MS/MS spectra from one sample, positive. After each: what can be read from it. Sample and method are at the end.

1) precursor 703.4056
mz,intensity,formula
127.0392,49,C6H7O3+
145.0490,36,C6H9O4+
145.1026,20,
147.1166,39,C11H15+
187.1485,39,C14H19+
205.1583,65,C14H21O+
206.1639,12,
231.0497,47,C9H11O7+
249.0612,24,C9H13O8+
285.2223,20,
407.3319,15,C29H43O+
419.3300,50,C30H43O+
420.3356,19,
437.3420,100,C30H45O2+
438.3459,31,
455.3519,26,C30H47O3+
685.3963,13,C39H57O10+ loss of H2O
703.4058,99,C39H59O11+ (precursor)
ID: Best ion formula, uncertain: C39H59O11+. Observed at 337 s.

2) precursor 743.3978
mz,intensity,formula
127.0394,2,C6H7O3+
187.0566,1,
187.1487,2,C14H19+
215.1800,1,C16H23+
289.0504,2,
419.3307,3,C30H43O+
455.3649,1,
571.3307,2,
639.3765,3,
640.3937,2,C36H57NaO8+•
659.4232,1,
691.3694,4,C37H55O12+ loss of C2H5Na
699.4062,6,C38H60NaO10+ loss of CO2
700.4114,4,
703.4101,2,
733.3801,2,
741.3314,1,
743.3978,100,C39H60NaO12+ (precursor)
ID: Best ion formula, uncertain: C39H60NaO12+. Observed at 339 s.

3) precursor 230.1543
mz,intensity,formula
67.0553,10,
91.0542,20,C7H7+
95.0487,26,C6H7O+
96.0451,33,C5H6NO+
110.0607,21,C6H8NO+
111.0706,9,
115.0540,25,C9H7+
116.0628,30,C9H8+•
124.0747,12,C7H10NO+
127.0556,10,
128.0622,100,C10H8+•
129.0691,25,C10H9+
145.0631,8,
152.1065,79,C9H14NO+ loss of C6H6
155.0600,27,
166.1218,20,C10H16NO+ loss of C5H4
167.1298,32,
230.1531,8,C15H20NO+ (precursor)
ID: Likely the lipid FA 11:6 amide of isobutylamine (C15H19NO, [M+H]+). Observed at 358 s.

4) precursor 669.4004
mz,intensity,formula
127.0388,100,C6H7O3+
145.0493,82,C6H9O4+
157.1019,22,C12H13+
171.1158,18,
187.1488,63,C14H19+
189.1640,21,C14H21+
201.1624,25,
215.1789,22,C16H23+
227.1790,21,C17H23+
231.0509,47,
241.1952,29,C18H25+
249.0616,38,
267.2106,79,C20H27+
403.3358,53,C30H43+
404.3382,22,
421.3470,19,C30H45O+
622.0280,48,
669.3987,28,C39H57O9+ (precursor)
ID: Best ion formula, uncertain: C39H57O9+. Observed at 360 s.

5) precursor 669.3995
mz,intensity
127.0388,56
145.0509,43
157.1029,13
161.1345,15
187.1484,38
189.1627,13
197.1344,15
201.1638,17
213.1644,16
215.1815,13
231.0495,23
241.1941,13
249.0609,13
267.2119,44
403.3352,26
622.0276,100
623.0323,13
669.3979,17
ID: Best ion formula, uncertain: C39H57O9+. This ion alone may not settle the call. Observed at 363 s.

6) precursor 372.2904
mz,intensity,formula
87.0463,3,
132.0796,2,
146.0963,6,C10H12N+
160.1116,8,C11H14N+
174.1277,4,C12H16N+
180.1015,19,C10H14NO2+
202.1607,3,
218.1196,2,
230.1911,5,C16H24N+
232.1363,2,
246.1506,2,
286.1843,3,
286.2530,66,C20H32N+ loss of C4H6O2
287.2556,13,
304.2265,2,
370.2762,5,
372.2906,100,C24H38NO2+ (precursor)
ID: Best ion formula, uncertain: C24H38NO2+. Observed at 365 s.

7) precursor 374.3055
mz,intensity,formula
87.0451,3,
94.0659,9,C6H8N+
180.1020,100,C10H14NO2+
181.1056,10,
218.1902,4,
286.2526,8,C20H32N+ loss of C4H8O2
304.2274,9,C19H30NO2+ loss of C5H10
372.2881,11,
374.3055,19,C24H40NO2+ (precursor)
ID: Best ion formula, uncertain: C24H40NO2+. Observed at 367 s.

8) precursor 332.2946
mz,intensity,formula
105.0345,5,
138.0919,100,C8H12NO+
149.0589,24,
262.2181,11,
330.2831,22,
332.2961,17,C22H38NO+ (precursor)
ID: Best ion formula, uncertain: C22H38NO+. A better scan would help confirm this. Observed at 369 s.

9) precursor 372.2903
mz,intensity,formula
107.0753,2,
134.0974,4,C9H12N+
160.1129,2,C11H14N+
178.0876,4,
180.1023,6,C10H14NO2+
192.1053,3,
217.1803,3,
220.1353,5,
221.1326,2,
262.1797,2,C16H24NO2+
286.2526,19,C20H32N+ loss of C4H6O2
287.2554,4,
288.1945,6,
290.2134,3,
302.2130,2,
316.2276,3,C20H30NO2+ loss of C4H8
370.2777,3,
372.2900,100,C24H38NO2+ (precursor)
ID: Best ion formula, uncertain: C24H38NO2+. A better scan would help confirm this. Observed at 371 s.

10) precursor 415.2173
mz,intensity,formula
124.0865,17,C6H10N3+
204.0436,9,
213.1517,4,
214.1591,21,C15H20N+
228.1752,95,C16H22N+
229.1799,37,
230.1890,13,
244.1698,100,C16H22NO+
245.1732,20,
246.1838,8,
260.1634,5,
292.1353,12,C14H20N4OS+•
293.1417,3,
351.2543,7,C22H31N4+ loss of O2S
415.2169,48,C22H31N4O2S+ (precursor)
ID: Best ion formula, uncertain: C22H31N4O2S+. Observed at 419 s.

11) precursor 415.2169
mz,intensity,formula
124.0868,21,C6H10N3+
146.0944,3,
186.0326,3,
204.0432,13,
211.1482,3,
214.1590,22,C15H20N+
228.1749,88,C16H22N+
229.1806,40,
230.1882,13,
244.1694,100,C16H22NO+
245.1733,19,
246.1845,7,C16H24NO+
260.1646,6,C16H22NO2+
292.1368,10,C16H22NO2S+
305.1069,7,C14H17N4O2S+
351.2542,6,C22H31N4+ loss of O2S
415.2164,43,C22H31N4O2S+ (precursor)
ID: Best ion formula, uncertain: C22H31N4O2S+. Observed at 422 s.

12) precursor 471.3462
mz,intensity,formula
107.0857,4,C8H11+
121.1006,3,C9H13+
123.1149,2,
135.1173,7,C10H15+
149.1344,2,
175.1475,4,C13H19+
187.1448,2,
189.1628,11,C14H21+
190.1699,3,
191.1806,3,
217.1584,6,C15H21O+
235.1695,9,C15H23O2+
271.2061,5,C19H27O+
317.2133,5,
407.3339,5,
425.3440,15,
426.3444,4,
471.3462,100,C30H47O4+ (precursor)
ID: [M+H]+ of C30H46O4, probably enoxolone, CC1(C(=O)O)CCC2(C)CCC3(C)C(=CC(=O)C4C5(C)CCC(O)C(C)(C)C5CCC43C)C2C1. Likely class: Prenol lipids. Observed at 431 s.
Chance of each structure for C30H46O4 [M+H]+: enoxolone, CC1(C(=O)O)CCC2(C)CCC3(C)C(=CC(=O)C4C5(C)CCC(O)C(C)(C)C5CCC43C)C2C1 0.85; none of these 0.15

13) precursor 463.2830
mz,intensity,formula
95.0866,8,
98.9852,7,
107.0880,3,
109.1009,6,C8H13+
121.1002,3,
123.1179,4,
127.0147,13,C2H8O4P+
133.1019,4,
137.1315,4,C10H17+
155.0103,8,C3H8O5P+
183.0413,9,C5H12O5P+
201.0536,6,C12H9O3+
263.2381,3,
337.2742,100,C21H37O3+
338.2787,22,
ID: Tentatively CCCCCC=CCC=CCCCCCCCC(=O)OCC(O)COP(=O)(O)OCC or a related isomer (C23H43O7P, [M+H]+). Likely class: Glycerophospholipids. Observed at 450 s.
Chance of each structure for C23H43O7P [M+H]+: CCCCCC=CCC=CCCCCCCCC(=O)OCC(O)COP(=O)(O)OCC 0.41; CCCCCC=CCC=CCCCCCCCC(=O)OC(CO)COP(=O)(O)OCC (in silico) 0.05; none of these 0.54

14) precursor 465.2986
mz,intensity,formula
83.0854,7,C6H11+
98.9830,10,
109.1012,12,C8H13+
121.0996,9,
127.0147,9,C2H8O4P+
135.1185,11,
188.0730,11,
255.0235,5,
287.0525,6,
339.2903,100,C21H39O3+
340.2928,27,
341.2955,5,
ID: Tentatively CCCCCCCCC=CCCCCCCCC(=O)OCC(O)COP(=O)(O)OCC or a related isomer (C23H45O7P, [M+H]+). Likely class: Glycerophospholipids. This ion alone may not settle the call. Observed at 481 s.

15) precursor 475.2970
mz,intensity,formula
251.0468,95,C12H12O4P+
252.0497,9,
307.1106,100,
308.1156,16,
363.1728,73,C20H28O4P+
364.1751,23,
419.2231,5,
ID: Likely formula C28H43O4P ([M+H]+, ion C28H44O4P+). Likely class: Organic phosphoric acids and derivatives. Observed at 507 s.
Chance of each structure for C28H43O4P [M+H]+: bis(2,4-ditert-butylphenyl) hydrogen phosphate, CC(C)(C)c1ccc(OP(=O)(O)Oc2ccc(C(C)(C)C)cc2C(C)(C)C)c(C(C)(C)C)c1 0.30; bis(2,6-ditert-butylphenyl) hydrogen phosphate, CC(C)(C)c1cccc(C(C)(C)C)c1OP(=O)(O)Oc1c(C(C)(C)C)cccc1C(C)(C)C 0.07; CC(C)(C)CC(C)(C)c1ccc(OP(=O)(O)Oc2ccc(C(C)(C)CC(C)(C)C)cc2)cc1 0.04; bis(3,5-ditert-butylphenyl) hydrogen phosphate, CC(C)(C)c1cc(OP(=O)(O)Oc2cc(C(C)(C)C)cc(C(C)(C)C)c2)cc(C(C)(C)C)c1 0.03; none of these 0.56

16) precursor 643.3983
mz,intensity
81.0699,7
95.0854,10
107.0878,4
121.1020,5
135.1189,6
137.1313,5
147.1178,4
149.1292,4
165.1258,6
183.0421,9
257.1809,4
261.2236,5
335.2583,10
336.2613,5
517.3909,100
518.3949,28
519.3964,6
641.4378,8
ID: Small ions: 95.0854 C7H11+, 81.0699 C6H9+. Observed at 542 s.

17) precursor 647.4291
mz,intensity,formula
107.0856,7,C8H11+
109.1006,5,C8H13+
149.1334,14,
155.0093,8,
167.1420,7,C11H19O+
183.0396,8,
201.0526,5,C5H14O6P+
241.1818,12,
259.1938,7,
263.2384,6,
337.1060,15,
337.2708,11,
517.3912,4,
518.3908,24,
519.4039,10,C32H55O5+
521.4194,100,C32H57O5+
522.4210,37,
523.4221,7,
ID: Likely formula C34H63O9P ([M+H]+, ion C34H64O9P+). Observed at 545 s.
Chance of each structure for C34H63O9P [M+H]+: CCCCCC=CCC=CCCCCCCCC(=O)OC(COC(=O)CCCCCCCCCCO)COP(=O)(O)OCC (in silico) 0.11; CCCCCC=CCC=CCCCCCCCC(=O)OCC(COP(=O)(O)OCC)OC(=O)CCCCCCCCCCO (in silico) 0.05; none of these 0.84

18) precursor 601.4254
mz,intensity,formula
119.0854,11,C9H11+
121.1008,9,C9H13+
133.1005,10,C10H13+
145.1019,15,C11H13+
147.0806,11,C10H11O+
151.0764,9,
157.1012,10,C12H13+
159.1174,12,C12H15+
165.0912,48,C10H13O2+
203.1431,21,C14H19O+
221.1535,100,C14H21O2+
222.1572,15,
247.1694,9,C16H23O2+
287.2010,12,C19H27O2+
340.2395,14,C23H32O2+•
352.2401,9,
440.2925,9,
601.4241,10,C40H57O4+ (precursor)
ID: Best ion formula, uncertain: C40H57O4+. Observed at 548 s.

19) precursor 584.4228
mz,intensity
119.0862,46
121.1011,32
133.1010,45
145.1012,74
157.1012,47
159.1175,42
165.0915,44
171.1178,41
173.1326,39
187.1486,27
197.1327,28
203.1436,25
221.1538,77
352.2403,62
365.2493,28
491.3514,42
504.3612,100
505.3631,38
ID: Small ions: 173.1326 C13H17+, 165.0915 C10H13O2+, 157.1012 C12H13+, 145.1012 C11H13+, 133.1010 C10H13+, 121.1011 C9H13+. Observed at 566 s.

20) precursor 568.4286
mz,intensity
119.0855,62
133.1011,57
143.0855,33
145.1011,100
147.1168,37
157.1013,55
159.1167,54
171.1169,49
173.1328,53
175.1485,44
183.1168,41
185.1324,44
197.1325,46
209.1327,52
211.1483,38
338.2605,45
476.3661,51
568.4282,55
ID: Small ions: 173.1328 C13H17+, 171.1169 C13H15+, 159.1167 C12H15+, 157.1013 C12H13+, 147.1168 C11H15+, 145.1011 C11H13+, 143.0855 C11H11+, 133.1011 C10H13+, 119.0855 C9H11+. Tentative formulas, best first: C36H59NO2P+ (100% of fragment height). Observed at 581 s.

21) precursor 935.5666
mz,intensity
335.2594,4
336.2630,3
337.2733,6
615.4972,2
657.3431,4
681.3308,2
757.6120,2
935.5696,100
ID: Likely the lipid PI 42:8 (C51H83O13P, [M+H]+). Observed at 594 s.

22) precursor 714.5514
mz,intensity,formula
233.2257,4,
245.2259,3,
250.2527,12,C17H32N+
262.2531,100,C18H32N+
263.2566,19,
272.2577,6,C16H34NO2+
280.2635,14,C18H34NO+
504.4767,6,C33H62NO2+
516.4778,22,C34H62NO2+
517.4805,8,
518.4913,5,C34H64NO2+
534.4879,17,C34H64NO3+
535.4907,7,
696.5411,7,C40H74NO8+ loss of H2O
ID: Tentatively the lipid HexCer 34:2;O3 (C40H75NO9, [M+H]+). Observed at 599 s.

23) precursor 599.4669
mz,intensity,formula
95.0841,7,
119.0861,8,C9H11+
121.1001,8,
123.1171,8,C9H15+
133.1008,10,C10H13+
135.1160,11,C10H15+
145.1004,8,C11H13+
147.1167,10,C11H15+
149.1318,11,C11H17+
159.1153,9,
161.1322,7,C12H17+
259.2068,9,
261.2214,12,C18H29O+
321.2417,20,C20H33O3+
335.2589,21,C21H35O3+
507.4224,9,
581.4539,15,
599.4662,100,C38H63O5+ (precursor)
ID: Best ion formula, uncertain: C38H63O5+. Observed at 599 s.

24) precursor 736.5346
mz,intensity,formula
115.0760,1,
137.0591,11,C8H9O2+
157.1224,1,
183.0419,2,
231.1778,5,
241.1628,1,
249.1843,8,C16H25O2+
277.1797,37,C17H25O3+
278.1834,7,
295.1861,3,
313.2750,5,
351.2169,4,C20H31O5+
589.4476,41,
590.4507,15,
591.4535,5,
607.4531,3,C34H64NaO7+
608.4612,2,
736.5327,100,C40H75NNaO9+ (precursor)
ID: Tentatively the lipid HexCer 34:2;O3 (C40H75NO9, [M+Na]+). This ion alone may not settle the call. Observed at 600 s.

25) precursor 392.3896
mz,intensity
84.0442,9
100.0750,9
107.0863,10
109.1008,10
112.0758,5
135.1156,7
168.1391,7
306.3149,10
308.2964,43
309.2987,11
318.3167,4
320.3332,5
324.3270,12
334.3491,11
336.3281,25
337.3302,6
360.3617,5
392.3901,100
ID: Losses from the precursor: C5H8 to 324.3270. Small ions: 112.0758 C6H10NO+, 109.1008 C8H13+, 84.0442 C4H6NO+. Commonly read as 84.0442 (glutamate or glutamine fragment), though other structures fit. Observed at 607 s.

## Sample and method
Source given for the study: food metagenome
Acquired on: maXis
Material: lemon balm
Method: dilution 1x
Data set: GFOP - subsets - Qemistree
